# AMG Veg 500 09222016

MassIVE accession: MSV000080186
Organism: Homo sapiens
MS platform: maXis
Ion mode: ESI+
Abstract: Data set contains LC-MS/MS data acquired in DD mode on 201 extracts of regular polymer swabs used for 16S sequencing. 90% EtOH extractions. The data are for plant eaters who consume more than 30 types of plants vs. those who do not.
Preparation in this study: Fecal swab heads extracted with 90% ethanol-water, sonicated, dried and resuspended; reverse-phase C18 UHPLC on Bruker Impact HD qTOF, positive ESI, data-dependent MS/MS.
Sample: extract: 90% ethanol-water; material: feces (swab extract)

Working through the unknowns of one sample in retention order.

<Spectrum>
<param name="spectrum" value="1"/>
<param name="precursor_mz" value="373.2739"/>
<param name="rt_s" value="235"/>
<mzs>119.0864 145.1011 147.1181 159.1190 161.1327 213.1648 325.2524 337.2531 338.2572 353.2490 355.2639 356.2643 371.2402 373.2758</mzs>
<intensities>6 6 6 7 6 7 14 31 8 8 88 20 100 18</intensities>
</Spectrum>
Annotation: Likely formula C24H36O3 ([M+H]+, ion C24H37O3+). Class: Steroids and steroid derivatives. Estimated probability 0.74.
Fragment ions: 119.0864: C9H11+; 145.1011: C11H13+; 161.1327: C12H17+; 325.2524: C23H33O+; 337.2531: C24H33O+; 355.2639: C24H35O2+; 373.2758: precursor

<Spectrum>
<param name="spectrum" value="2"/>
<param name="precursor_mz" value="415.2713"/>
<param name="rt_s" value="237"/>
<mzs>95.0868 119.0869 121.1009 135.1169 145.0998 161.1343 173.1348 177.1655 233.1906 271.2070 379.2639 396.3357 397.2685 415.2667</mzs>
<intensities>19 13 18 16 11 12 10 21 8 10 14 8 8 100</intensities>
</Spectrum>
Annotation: By mass alone: 135.1169 C10H15+, 121.1009 C9H13+. Formula: undetermined. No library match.

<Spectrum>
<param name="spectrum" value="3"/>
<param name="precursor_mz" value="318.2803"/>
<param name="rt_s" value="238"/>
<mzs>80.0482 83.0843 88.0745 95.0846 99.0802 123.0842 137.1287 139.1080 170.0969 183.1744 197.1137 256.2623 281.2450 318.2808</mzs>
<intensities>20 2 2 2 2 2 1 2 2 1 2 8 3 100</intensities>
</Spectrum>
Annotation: By mass alone: 99.0802 C6H11O+. Formula: undetermined. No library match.

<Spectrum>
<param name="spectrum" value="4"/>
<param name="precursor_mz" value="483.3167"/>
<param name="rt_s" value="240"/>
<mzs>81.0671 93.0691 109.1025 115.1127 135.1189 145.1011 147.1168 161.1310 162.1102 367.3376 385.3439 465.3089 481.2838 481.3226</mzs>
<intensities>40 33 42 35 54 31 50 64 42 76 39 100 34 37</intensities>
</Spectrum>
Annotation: By mass alone: 147.1168 C11H15+, 145.1011 C11H13+, 93.0691 C7H9+. Formula: undetermined. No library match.

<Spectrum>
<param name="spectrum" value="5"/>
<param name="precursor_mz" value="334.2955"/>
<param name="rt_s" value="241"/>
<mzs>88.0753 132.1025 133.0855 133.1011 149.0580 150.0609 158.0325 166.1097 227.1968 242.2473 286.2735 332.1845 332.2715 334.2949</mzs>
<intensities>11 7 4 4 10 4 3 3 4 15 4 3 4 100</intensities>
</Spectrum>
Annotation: Tentative composition C18H40NO4+.

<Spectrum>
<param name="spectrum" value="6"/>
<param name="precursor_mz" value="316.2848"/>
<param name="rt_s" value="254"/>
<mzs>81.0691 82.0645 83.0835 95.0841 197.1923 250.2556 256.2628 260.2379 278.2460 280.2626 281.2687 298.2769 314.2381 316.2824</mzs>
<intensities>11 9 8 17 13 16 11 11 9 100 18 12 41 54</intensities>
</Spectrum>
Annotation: Losses from the precursor: 2 H2O to 280.2626, C2H4O2 to 256.2628. By mass alone: 82.0645 C5H8N+, 81.0691 C6H9+. Formula: undetermined. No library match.

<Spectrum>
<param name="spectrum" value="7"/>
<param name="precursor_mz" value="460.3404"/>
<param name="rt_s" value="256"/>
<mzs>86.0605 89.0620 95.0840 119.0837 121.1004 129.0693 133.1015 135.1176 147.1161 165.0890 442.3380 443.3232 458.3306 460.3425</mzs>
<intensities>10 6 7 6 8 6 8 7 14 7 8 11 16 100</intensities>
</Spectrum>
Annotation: By mass alone: 147.1161 C11H15+, 133.1015 C10H13+, 129.0693 C10H9+, 121.1004 C9H13+, 86.0605 C4H8NO+. Formula: undetermined. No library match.

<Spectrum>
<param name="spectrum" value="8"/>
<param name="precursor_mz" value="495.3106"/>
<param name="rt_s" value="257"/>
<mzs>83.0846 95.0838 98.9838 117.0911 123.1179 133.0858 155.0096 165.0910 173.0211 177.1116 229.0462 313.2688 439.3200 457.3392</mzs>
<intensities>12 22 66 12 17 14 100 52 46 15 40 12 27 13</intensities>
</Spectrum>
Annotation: By mass alone: 133.0858 C6H13O3+, 117.0911 C6H13O2+. Formula: undetermined. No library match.

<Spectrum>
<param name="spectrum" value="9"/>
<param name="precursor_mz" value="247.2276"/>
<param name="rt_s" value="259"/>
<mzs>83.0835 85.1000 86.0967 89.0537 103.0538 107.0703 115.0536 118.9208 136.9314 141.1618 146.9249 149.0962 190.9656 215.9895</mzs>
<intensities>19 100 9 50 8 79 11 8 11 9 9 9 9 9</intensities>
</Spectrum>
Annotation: The ion is C14H31O3+. This scan alone may not settle the call.

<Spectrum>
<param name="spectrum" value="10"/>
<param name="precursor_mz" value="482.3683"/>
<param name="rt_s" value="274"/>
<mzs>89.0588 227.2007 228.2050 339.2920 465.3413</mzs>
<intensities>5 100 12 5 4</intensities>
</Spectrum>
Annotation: [M+NH4]+ of C24H48O8; probably CCCCCCCCCCCC(=O)OCCOCCOCCOCCOCCOCCO or a near isomer. Class: Fatty Acyls. Estimated probability 0.75.
Chance of each structure for C24H48O8 [M+NH4]+: 0.75 CCCCCCCCCCCC(=O)OCCOCCOCCOCCOCCOCCO; 0.25 not listed
Fragment ions: 89.0588: C4H9O2+; 227.2007: C14H27O2+; 465.3413: C24H49O8+

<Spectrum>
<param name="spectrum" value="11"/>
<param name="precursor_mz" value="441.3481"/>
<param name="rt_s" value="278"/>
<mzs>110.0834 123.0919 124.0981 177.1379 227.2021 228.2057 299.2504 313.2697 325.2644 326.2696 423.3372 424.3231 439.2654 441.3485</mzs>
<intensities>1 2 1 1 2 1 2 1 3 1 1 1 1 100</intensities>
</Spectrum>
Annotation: Losses from the precursor: H2O to 423.3372. By mass alone: 123.0919 C7H11N2+. Formula: undetermined. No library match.

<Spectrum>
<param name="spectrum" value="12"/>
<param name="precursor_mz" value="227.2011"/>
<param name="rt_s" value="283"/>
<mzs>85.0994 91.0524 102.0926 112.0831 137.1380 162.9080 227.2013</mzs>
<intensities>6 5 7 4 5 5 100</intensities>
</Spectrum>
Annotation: Tentative composition C14H27O2+. This scan alone may not settle the call.

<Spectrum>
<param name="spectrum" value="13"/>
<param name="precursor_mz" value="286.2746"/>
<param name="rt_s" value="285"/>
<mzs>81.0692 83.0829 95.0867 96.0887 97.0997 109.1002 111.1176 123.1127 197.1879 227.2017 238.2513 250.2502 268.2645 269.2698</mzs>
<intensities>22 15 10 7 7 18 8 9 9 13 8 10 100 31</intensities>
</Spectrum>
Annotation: Likely formula C17H35NO2 ([M+H]+, ion C17H36NO2+). Estimated probability 0.82.
Chance of each structure for C17H35NO2 [M+H]+: 0.04 13-hydroxyheptadecanamide, CCCCC(O)CCCCCCCCCCCC(N)=O; 0.03 11-hydroxyheptadecanamide, CCCCCCC(O)CCCCCCCCCC(N)=O; 0.03 9-hydroxyheptadecanamide, CCCCCCCCC(O)CCCCCCCC(N)=O; 0.90 not listed
Fragment ions: 81.0692: C6H9+; 109.1002: C8H13+; 111.1176: C8H15+; 268.2645: C17H34NO+

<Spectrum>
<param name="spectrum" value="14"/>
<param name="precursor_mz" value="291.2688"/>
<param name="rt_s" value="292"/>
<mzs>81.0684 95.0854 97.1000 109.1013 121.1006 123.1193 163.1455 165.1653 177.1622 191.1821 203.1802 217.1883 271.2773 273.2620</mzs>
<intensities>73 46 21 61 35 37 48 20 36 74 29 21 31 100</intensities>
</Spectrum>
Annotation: The ion is C20H35O+. Some main peaks are unassigned, so the spectrum may be mixed.

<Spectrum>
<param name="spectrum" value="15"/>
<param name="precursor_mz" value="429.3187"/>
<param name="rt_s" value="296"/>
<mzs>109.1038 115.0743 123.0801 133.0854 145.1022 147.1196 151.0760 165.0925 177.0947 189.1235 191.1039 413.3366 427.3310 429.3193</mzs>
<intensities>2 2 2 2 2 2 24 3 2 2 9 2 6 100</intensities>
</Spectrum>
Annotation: [M+Na]+ of C22H46O6; a weak lead is Laureth-5, CCCCCCCCCCCCOCCOCCOCCOCCOCCO or something close to it. Another ion of the same compound would help confirm this. Estimated probability 0.55.
Fragment ions: 115.0743: C6H11O2+; 123.0801: C8H11O+; 151.0760: C9H11O2+; 429.3193: precursor
